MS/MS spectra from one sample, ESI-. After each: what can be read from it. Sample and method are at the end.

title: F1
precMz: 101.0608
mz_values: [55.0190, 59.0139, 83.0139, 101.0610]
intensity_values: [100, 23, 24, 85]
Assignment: Tentatively Ethyl propionate, CCOC(=O)CC (C5H10O2, [M-H]-). tR 4.4 min. Collision energy 50.
Candidates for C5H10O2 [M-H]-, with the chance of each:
62% Ethyl propionate, CCOC(=O)CC
4% 2-methylbutanoate, CCC(C)C(=O)O
34% none of these
Peak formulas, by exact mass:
m/z 101.0610 C5H9O2- precursor
m/z 59.0139 C2H3O2- loss of C3H6
m/z 55.0190 C3H3O- loss of C2H6O

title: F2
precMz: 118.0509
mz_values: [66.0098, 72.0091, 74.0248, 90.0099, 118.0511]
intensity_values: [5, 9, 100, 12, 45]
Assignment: Likely threonine, CC(O)C(N)C(=O)O (C4H9NO3, [M-H]-). tR 4.5 min. Collision energy 25.
Candidates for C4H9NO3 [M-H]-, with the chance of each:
79% threonine, CC(O)C(N)C(=O)O
4% 1-amino-1,3-dihydroxybutan-2-one, CC(O)C(=O)C(N)O
17% none of these
Peak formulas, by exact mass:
m/z 118.0511 C4H8NO3- precursor
m/z 74.0248 C2H4NO2- glycinate
m/z 72.0091 C2H2NO2- loss of C2H6O

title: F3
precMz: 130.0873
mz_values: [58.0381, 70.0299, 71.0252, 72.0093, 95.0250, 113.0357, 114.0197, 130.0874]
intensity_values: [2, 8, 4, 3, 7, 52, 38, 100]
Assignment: Composition C6H12NO2-; not identified further. This scan alone may not settle the call. tR 4.5 min. Collision energy 20.

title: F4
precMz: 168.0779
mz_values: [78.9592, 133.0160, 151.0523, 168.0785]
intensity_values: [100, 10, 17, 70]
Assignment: Composition C7H10N3O2-; not identified further. This scan alone may not settle the call. The spectrum may be mixed. tR 4.5 min. Collision energy 30.

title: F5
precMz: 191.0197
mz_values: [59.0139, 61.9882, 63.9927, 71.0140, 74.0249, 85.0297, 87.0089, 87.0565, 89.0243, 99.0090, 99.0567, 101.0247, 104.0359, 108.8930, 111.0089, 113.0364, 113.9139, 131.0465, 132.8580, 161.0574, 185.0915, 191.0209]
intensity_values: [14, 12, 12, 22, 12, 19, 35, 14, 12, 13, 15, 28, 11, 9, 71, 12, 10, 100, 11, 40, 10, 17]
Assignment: Composition C6H7O7-; not identified further. tR 4.5 min. Collision energy 30.

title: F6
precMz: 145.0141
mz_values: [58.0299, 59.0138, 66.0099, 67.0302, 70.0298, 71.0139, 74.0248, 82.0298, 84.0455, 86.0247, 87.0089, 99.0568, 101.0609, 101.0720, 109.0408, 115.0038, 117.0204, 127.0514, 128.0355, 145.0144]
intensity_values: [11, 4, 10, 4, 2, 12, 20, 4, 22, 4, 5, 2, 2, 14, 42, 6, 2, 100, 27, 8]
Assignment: Composition C5H5O5-; not identified further. Much of the strong signal is not assigned to this ion. The spectrum may be mixed. tR 4.5 min. Collision energy 40.

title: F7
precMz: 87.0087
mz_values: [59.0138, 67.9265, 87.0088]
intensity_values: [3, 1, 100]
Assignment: Likely formula C3H4O3 ([M-H]-, ion C3H3O3-). This scan alone may not settle the call. tR 4.5 min. Collision energy 20.
Candidates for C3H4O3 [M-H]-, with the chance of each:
23% Glycidic acid, O=C(O)C1CO1
8% Pyruvic acid, CC(=O)C(=O)O
69% none of these
Peak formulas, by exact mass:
m/z 87.0088 C3H3O3- precursor
m/z 59.0138 C2H3O2- loss of CO

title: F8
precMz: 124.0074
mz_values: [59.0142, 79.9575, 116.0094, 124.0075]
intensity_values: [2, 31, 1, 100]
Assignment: Tentatively Taurine, NCCS(=O)(=O)O or a related isomer (C2H7NO3S, [M-H]-). tR 4.5 min. Collision energy 30.
Candidates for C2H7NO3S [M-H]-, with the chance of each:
48% Taurine, NCCS(=O)(=O)O
3% dimethylsulfamic acid, CN(C)S(=O)(=O)O
49% none of these
Peak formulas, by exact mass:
m/z 124.0075 C2H6NO3S- precursor
m/z 59.0142 C2H3O2- loss of H3NOS

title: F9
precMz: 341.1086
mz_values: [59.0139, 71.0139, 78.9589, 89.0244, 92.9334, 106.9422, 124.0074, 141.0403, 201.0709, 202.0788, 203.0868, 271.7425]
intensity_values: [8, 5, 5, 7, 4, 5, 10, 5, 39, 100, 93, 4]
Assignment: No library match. Candidate ion formulas, none certain: C15H22N2O3PS- 0.17. By mass alone: 89.0244 C3H5O3-, 71.0139 C3H3O2-, 59.0139 C2H3O2-. tR 4.5 min. Collision energy 40.

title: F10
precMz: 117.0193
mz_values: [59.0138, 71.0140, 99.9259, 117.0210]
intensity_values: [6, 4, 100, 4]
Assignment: Composition C4H5O4-; not identified further. The spectrum may be mixed. tR 4.5 min. Collision energy 50.

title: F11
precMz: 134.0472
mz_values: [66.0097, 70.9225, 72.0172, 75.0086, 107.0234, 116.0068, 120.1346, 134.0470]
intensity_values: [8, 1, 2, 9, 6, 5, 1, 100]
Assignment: Composition C5H4N5-; not identified further. This scan alone may not settle the call. tR 4.5 min. Collision energy 10.

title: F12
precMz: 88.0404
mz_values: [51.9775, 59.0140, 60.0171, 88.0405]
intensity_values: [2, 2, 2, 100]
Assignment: Composition C3H6NO2-; not identified further. Possibly formed in the source. The spectrum may be mixed. tR 4.5 min. Collision energy 40.

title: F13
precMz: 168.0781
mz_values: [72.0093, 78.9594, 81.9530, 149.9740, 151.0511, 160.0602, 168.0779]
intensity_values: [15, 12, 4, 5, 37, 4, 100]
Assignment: Tentatively 1-Methyl-L-histidine, Cn1cnc(CC(N)C(=O)O)c1 (C7H11N3O2, [M-H]-). tR 4.6 min. Collision energy 30.
Candidates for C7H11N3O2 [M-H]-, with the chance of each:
53% 1-Methyl-L-histidine, Cn1cnc(CC(N)C(=O)O)c1
41% 3-methylhistidine, Cn1cncc1CC(N)C(=O)O
6% none of these
Peak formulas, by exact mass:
m/z 168.0779 C7H10N3O2- precursor
m/z 151.0511 C7H7N2O2- loss of NH3
m/z 72.0093 C2H2NO2- loss of C5H8N2

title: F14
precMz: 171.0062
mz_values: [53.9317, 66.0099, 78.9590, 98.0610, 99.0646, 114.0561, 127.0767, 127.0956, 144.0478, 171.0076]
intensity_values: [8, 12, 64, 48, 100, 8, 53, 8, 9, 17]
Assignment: Ion formula probably C3H8O6P-. This scan alone may not settle the call. Much of the strong signal is not assigned to this ion. tR 4.6 min. Collision energy 20.

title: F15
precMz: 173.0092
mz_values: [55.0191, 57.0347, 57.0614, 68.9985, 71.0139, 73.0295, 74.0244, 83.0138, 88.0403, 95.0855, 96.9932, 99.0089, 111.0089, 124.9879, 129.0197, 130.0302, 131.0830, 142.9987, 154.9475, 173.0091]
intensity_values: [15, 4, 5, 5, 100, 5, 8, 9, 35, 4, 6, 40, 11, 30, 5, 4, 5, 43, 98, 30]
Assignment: Likely formula C6H6O6 ([M-H]-, ion C6H5O6-). tR 4.6 min. Collision energy 40.
Candidates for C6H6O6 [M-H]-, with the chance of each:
42% Dehydroascorbic acid, O=C1OC(C(O)CO)C(=O)C1=O
3% 4,5,5-trihydroxycyclohexane-1,2,3-trione, O=C1CC(O)(O)C(O)C(=O)C1=O
55% none of these
Peak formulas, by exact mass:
m/z 173.0091 C6H5O6- precursor
m/z 142.9987 C5H3O5- loss of CH2O
m/z 129.0197 C5H5O4- loss of CO2
m/z 111.0089 C5H3O3- loss of CH2O3
m/z 99.0089 C4H3O3- loss of C2H2O3
m/z 96.9932 C4HO3- loss of C2H4O3
m/z 83.0138 C4H3O2- loss of C2H2O4
m/z 73.0295 C3H5O2- loss of C3O4
m/z 71.0139 C3H3O2-
m/z 68.9985 C3HO2-
m/z 57.0347 C3H5O-
m/z 55.0191 C3H3O-

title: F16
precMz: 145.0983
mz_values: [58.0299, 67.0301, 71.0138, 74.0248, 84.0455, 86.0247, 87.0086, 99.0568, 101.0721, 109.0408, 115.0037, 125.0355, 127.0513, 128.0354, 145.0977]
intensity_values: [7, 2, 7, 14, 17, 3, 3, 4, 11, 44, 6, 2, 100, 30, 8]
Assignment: Composition C6H13N2O2-; not identified further. Much of the strong signal is not assigned to this ion. The spectrum may be mixed. tR 4.6 min. Collision energy 30.

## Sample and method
MS platform: Thermo Orbitrap Exploris 120
Run type: pooled QC
This injection: material: Colon; chromatography: HILIC; Premier ZHILIC column (2.1 × 100 mm, 1.7 μm)
Project: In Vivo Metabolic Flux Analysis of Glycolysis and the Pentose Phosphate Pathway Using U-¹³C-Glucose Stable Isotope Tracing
